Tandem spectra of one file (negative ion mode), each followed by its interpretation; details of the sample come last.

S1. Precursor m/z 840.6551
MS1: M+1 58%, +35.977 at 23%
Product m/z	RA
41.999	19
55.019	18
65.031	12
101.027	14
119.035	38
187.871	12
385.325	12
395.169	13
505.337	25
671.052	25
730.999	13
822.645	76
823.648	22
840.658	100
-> Ion formula probably C48H90NO10-. Likely class: Sphingolipids. Confidence 0.57. Retention 6.0 min. CE 20.
Peak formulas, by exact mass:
- 41.999 = CNO-
- 55.019 = C3H3O-
- 119.035 = C4H7O4-
- 505.337 = C26H49O9-
- 822.645 = C48H88NO9-
- 840.658 = C48H90NO10- precursor

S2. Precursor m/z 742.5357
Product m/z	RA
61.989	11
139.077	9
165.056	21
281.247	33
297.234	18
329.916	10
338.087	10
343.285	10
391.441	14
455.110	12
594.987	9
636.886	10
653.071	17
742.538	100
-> Candidate ion formulas, none certain: C41H77NO8P- 0.52. If C41H77NO8P-: assigned ions: 343.285 C20H39O4-, 281.247 C18H33O2-, 165.056 C9H9O3-, 139.077 C8H11O2-. Retention 5.8 min. CE 20.

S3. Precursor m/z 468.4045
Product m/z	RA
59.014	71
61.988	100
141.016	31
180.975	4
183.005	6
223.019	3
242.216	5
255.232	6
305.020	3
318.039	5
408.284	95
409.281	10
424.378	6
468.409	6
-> Ion formula probably C28H54NO4-. Confidence 0.55. The spectrum may be mixed. Retention 5.7 min. CE 20.
Peak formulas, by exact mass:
- 59.014 = C2H3O2-
- 255.232 = C16H31O2-
- 424.378 = C26H50NO3-
- 468.409 = C28H54NO4- precursor

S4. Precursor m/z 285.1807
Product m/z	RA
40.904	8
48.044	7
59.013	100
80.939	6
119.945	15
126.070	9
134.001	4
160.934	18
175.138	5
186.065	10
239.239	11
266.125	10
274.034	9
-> Candidate ion formulas, none certain: C14H25N2O4- 0.15. The spectrum may be mixed. Retention 6.3 min. CE 20.

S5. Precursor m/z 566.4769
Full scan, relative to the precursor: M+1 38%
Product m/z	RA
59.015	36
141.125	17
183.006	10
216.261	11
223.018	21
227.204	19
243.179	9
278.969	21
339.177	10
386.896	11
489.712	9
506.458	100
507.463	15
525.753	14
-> Precursor loses C2H4O2 to 506.458. Retention 6.0 min. CE 20.

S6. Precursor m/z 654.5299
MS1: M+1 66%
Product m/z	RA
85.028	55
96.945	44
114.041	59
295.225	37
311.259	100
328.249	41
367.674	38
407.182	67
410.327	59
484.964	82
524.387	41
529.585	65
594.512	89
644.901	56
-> Ion formula probably C38H72NO7-. Much of the strong signal is not assigned to this ion. Retention 6.6 min. CE 20.

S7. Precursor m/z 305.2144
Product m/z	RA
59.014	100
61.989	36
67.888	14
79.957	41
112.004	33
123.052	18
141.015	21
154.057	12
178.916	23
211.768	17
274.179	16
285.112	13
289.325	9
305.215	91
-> Unknown. The spectrum may be mixed. Retention 6.6 min. CE 20.

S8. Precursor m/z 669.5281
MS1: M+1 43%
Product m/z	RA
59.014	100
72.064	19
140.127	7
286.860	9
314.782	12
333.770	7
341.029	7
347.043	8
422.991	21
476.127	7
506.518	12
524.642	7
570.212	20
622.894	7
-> Unknown. Retention 6.5 min. CE 20.

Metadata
Source given for the study: Mesocricetus auratus
MS platform: Agilent 6545 QTOF
Study design: Untargeted lipidomics of Syrian hamster brain across hibernation stages: torpor, arousal and euthermic control. The study uses iterative MS/MS to annotate brain lipids and re-identify a methylated lysophosphatidic acid that increases in torpor.
Sample: chromatography: Reversed phase; Agilent InfinityLab Poroshell 120 EC-C18 (100 x 3mm,2.7um); material: Brain
Project: Advanced Lipidomics Using UHPLC-ESI-QTOF-MS/MS Reveals Novel Lipids in Hibernating Syrian Hamsters
